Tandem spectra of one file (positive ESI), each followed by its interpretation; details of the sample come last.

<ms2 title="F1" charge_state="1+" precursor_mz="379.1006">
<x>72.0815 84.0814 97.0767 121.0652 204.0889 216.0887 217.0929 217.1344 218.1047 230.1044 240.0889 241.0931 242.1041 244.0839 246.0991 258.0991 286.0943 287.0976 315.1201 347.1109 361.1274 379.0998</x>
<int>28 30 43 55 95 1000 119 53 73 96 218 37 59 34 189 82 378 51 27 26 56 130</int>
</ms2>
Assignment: By mass alone: 121.0652 C8H9O+. Formula candidates: C14H23N2O6S2+ 0.08. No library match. Eluted at 5.9 min.

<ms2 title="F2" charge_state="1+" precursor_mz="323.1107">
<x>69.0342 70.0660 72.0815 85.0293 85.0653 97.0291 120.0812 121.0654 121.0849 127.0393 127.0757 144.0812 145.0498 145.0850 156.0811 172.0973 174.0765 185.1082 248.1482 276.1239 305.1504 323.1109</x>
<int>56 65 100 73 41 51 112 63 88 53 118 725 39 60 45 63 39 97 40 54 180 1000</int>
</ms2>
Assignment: By mass alone: 144.0812 C10H10N+, 127.0757 C7H11O2+, 120.0812 C8H10N+, 85.0293 C4H5O2+, 72.0815 C4H10N+. Possible markers: 120.0812 (phenylalanine immonium). No confident formula. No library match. Eluted at 5.9 min.

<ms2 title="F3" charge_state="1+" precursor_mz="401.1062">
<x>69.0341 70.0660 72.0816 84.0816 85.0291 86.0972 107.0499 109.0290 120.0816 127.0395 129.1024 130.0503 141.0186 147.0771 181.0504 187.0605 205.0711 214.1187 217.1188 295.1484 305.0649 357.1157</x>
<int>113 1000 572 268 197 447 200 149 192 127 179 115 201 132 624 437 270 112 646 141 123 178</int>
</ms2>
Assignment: By mass alone: 107.0499 C7H7O+, 86.0972 C5H12N+, 84.0816 C5H10N+, 72.0816 C4H10N+, 70.0660 C4H8N+. Possible markers: 86.0972 (leucine or isoleucine immonium), 84.0816 (lysine or pipecolate immonium), 70.0660 (proline immonium). Formula candidates: C13H17N6O9+ 0.26. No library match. Eluted at 5.9 min.

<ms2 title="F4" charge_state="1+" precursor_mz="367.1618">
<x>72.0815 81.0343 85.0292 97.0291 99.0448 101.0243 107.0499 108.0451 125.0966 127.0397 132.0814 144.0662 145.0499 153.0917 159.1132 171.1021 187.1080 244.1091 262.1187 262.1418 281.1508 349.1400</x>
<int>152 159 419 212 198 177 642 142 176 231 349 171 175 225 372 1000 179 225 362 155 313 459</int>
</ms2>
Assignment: Ion C16H23N4O6+, likely [M+H]+ of C16H22N4O6; structure open. This scan alone may not settle the call. Eluted at 5.9 min.

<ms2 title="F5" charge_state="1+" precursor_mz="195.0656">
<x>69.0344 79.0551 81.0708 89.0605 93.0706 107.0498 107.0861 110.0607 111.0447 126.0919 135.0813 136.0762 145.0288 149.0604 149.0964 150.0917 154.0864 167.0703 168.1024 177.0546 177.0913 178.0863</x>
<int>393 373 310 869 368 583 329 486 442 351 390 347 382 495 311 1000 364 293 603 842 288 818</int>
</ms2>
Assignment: Losses from the precursor: H2O to 177.0546, CO to 167.0703, CH2O2 to 149.0604. By mass alone: 135.0813 C9H11O+, 111.0447 C6H7O2+, 107.0498 C7H7O+, 89.0605 C4H9O2+, 79.0551 C6H7+. Possible markers: 89.0605 (polyethylene glycol unit). No confident formula. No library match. Eluted at 5.9 min.

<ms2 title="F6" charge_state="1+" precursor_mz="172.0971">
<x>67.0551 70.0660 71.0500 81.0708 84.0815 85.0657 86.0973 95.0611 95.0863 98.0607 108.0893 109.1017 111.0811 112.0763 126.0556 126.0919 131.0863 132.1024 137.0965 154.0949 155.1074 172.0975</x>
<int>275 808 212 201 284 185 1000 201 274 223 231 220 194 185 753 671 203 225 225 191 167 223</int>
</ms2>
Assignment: Losses from the precursor: CH2O2 to 126.0919, C2H6O to 126.0556, C2H4O2 to 112.0763, C3H2O3 to 86.0973. Ion C8H14NO3+, likely [M+H]+ of C8H13NO3; structure open. Eluted at 5.9 min.

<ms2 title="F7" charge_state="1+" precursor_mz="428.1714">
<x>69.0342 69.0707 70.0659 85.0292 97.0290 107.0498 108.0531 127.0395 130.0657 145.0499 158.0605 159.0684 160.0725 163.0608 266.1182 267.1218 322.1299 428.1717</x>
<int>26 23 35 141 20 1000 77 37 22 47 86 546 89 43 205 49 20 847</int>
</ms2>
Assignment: Losses from the precursor: C6H10O5 to 266.1182. Ion C23H26NO7+, likely [M+H]+ of C23H25NO7; structure open. Eluted at 5.9 min.

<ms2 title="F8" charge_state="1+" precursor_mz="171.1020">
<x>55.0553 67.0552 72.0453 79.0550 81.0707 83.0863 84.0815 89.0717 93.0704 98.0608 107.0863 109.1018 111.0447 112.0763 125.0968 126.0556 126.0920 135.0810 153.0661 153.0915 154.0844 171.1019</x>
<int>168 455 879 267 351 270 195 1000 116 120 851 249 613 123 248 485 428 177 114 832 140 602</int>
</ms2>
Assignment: Losses from the precursor: H2O to 153.0915, 2 H2O to 135.0810, CH2O2 to 125.0968, CH2O2 + H2O to 107.0863. By mass alone: 126.0920 C7H12NO+, 126.0556 C6H8NO2+, 111.0447 C6H7O2+, 107.0863 C8H11+, 81.0707 C6H9+. No confident formula. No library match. Eluted at 6.0 min.

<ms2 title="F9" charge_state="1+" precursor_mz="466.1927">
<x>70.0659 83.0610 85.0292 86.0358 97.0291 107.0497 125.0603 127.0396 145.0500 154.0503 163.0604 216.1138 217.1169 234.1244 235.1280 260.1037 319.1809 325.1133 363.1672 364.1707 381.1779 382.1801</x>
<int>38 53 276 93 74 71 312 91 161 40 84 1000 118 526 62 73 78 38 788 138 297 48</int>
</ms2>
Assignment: Fragment formulas: 381.1779 C16H29O10+, 363.1672 C16H27O9+, 125.0603 C7H9O2+, 85.0292 C4H5O2+. Ion C19H32NO12+, likely [M+NH4]+ of C19H28O12; structure open. Eluted at 6.0 min.
Chance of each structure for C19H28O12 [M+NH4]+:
  COc1ccc(OC2OC(CO)C(OC3OC(CO)C(O)C(O)C3O)C(O)C2O)cc1 (9%)
  COc1ccccc1OC1OC(COC2OC(CO)C(O)C(O)C2O)C(O)C(O)C1O (3%)
  other (88%)

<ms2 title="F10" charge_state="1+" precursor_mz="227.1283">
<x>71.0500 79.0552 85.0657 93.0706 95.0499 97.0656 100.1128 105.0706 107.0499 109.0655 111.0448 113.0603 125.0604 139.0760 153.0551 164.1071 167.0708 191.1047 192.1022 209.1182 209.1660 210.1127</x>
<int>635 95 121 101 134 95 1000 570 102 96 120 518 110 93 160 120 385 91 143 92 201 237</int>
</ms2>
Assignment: Ion C12H19O4+, likely [M+H]+ of C12H18O4; structure open. Eluted at 6.0 min.

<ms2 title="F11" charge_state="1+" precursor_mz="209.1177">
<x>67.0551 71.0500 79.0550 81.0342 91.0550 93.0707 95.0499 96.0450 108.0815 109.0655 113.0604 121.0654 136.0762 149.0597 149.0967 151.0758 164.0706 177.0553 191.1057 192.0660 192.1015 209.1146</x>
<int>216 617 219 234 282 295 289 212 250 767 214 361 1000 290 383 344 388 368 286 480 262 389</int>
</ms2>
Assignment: Losses from the precursor: C2H4O2 to 149.0967. The ion is C12H17O3+. Eluted at 6.0 min.

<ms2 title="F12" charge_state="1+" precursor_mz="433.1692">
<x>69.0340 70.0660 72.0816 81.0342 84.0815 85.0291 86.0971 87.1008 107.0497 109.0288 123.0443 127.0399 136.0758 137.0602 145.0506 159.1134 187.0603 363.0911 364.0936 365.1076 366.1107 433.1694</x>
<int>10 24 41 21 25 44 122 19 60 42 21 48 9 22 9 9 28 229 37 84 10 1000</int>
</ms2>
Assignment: Losses from the precursor: C5H8 to 365.1076. By mass alone: 127.0399 C6H7O3+, 109.0288 C6H5O2+, 107.0497 C7H7O+, 86.0971 C5H12N+, 85.0291 C4H5O2+. Possible markers: 86.0971 (leucine or isoleucine immonium). No confident formula. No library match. Eluted at 6.0 min.

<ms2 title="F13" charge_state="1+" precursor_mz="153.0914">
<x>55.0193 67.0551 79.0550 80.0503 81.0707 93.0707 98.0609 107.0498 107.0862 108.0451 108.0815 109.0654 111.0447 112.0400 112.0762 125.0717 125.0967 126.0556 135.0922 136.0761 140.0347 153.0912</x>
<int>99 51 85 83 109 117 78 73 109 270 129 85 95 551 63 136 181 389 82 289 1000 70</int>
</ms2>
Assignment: Losses from the precursor: CO to 125.0967, CH2O2 to 107.0862, C2H4O2 to 93.0707. Ion C9H13O2+, likely [M+H]+ of C9H12O2; structure open. Much of the strong signal is not assigned to this ion. Eluted at 6.0 min.

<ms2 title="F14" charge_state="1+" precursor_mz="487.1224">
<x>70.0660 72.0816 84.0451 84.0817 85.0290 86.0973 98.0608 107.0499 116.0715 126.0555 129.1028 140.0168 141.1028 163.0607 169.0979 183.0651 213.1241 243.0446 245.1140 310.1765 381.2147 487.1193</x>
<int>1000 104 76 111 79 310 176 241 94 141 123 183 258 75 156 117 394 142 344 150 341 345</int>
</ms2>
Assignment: By mass alone: 169.0979 C8H13N2O2+, 141.1028 C7H13N2O+, 107.0499 C7H7O+, 98.0608 C5H8NO+, 86.0973 C5H12N+. Possible markers: 86.0973 (leucine or isoleucine immonium). No confident formula. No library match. Eluted at 6.0 min.

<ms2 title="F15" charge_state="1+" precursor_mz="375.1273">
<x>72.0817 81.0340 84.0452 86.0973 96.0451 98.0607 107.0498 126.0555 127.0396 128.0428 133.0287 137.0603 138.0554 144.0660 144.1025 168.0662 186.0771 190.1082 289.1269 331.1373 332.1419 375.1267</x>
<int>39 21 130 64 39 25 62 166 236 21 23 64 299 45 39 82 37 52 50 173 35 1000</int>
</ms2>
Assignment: Losses from the precursor: C3H2O3 to 289.1269. By mass alone: 168.0662 C8H10NO3+, 138.0554 C7H8NO2+, 127.0396 C6H7O3+, 126.0555 C6H8NO2+, 84.0452 C4H6NO+. Possible markers: 84.0452 (glutamate or glutamine fragment). No confident formula. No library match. Eluted at 6.0 min.

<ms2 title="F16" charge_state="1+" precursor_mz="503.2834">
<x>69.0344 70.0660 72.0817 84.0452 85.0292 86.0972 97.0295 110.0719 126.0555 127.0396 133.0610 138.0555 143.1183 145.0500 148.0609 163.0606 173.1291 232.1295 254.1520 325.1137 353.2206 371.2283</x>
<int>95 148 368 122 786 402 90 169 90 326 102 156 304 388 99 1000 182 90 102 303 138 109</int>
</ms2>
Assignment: By mass alone: 145.0500 C6H9O4+, 127.0396 C6H7O3+, 86.0972 C5H12N+, 85.0292 C4H5O2+, 72.0817 C4H10N+. Possible markers: 86.0972 (leucine or isoleucine immonium). No confident formula. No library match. Eluted at 6.0 min.

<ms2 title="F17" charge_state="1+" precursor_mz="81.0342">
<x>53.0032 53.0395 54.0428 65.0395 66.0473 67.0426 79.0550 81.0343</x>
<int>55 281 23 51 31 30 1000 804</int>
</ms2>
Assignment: Losses from the precursor: CO to 53.0395. No confident formula. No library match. Eluted at 6.0 min.

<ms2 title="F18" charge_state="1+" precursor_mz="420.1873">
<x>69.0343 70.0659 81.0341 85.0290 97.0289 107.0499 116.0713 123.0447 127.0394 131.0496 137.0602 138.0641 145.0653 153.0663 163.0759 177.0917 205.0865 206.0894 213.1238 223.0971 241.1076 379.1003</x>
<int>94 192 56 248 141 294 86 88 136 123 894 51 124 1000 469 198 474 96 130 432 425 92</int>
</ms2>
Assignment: Assigned ions: 223.0971 C12H15O4+, 205.0865 C12H13O3+, 163.0759 C10H11O2+, 137.0602 C8H9O2+. Ion C18H30NO10+, likely [M+NH4]+ of C18H26O10; structure open. Eluted at 6.0 min.

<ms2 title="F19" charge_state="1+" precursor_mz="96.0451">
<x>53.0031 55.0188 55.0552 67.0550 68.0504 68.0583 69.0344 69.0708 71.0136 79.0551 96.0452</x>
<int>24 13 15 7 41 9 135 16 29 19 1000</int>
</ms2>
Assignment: Losses from the precursor: HCN to 69.0344, CO to 68.0504. No confident formula. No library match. Eluted at 6.0 min.

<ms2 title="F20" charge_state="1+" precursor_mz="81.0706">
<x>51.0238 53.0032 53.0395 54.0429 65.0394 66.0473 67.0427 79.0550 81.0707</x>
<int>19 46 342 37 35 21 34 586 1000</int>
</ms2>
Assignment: Losses from the precursor: C2H4 to 53.0395. By mass alone: 79.0550 C6H7+, 65.0394 C5H5+. No confident formula. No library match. Eluted at 6.0 min.

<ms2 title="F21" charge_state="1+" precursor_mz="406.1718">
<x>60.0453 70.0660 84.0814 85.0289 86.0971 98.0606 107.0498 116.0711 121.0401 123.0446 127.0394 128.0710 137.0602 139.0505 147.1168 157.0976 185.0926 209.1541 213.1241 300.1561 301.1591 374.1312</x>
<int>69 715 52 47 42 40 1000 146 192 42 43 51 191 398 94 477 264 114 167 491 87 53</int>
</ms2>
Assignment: Tentative composition C17H28NO10+. Eluted at 6.0 min.

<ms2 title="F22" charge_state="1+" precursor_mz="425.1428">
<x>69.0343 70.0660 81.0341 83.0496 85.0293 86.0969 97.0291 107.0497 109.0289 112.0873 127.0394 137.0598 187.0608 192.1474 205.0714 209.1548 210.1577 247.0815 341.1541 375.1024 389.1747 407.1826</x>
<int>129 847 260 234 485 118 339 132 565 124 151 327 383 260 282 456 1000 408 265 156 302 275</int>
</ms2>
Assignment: By mass alone: 109.0289 C6H5O2+, 97.0291 C5H5O2+, 85.0293 C4H5O2+, 81.0341 C5H5O+, 70.0660 C4H8N+. Possible markers: 70.0660 (proline immonium). No confident formula. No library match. Eluted at 6.0 min.

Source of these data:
Species: Cyrtopodium glutiniferum
Instrument: Q Exactive Plus
Study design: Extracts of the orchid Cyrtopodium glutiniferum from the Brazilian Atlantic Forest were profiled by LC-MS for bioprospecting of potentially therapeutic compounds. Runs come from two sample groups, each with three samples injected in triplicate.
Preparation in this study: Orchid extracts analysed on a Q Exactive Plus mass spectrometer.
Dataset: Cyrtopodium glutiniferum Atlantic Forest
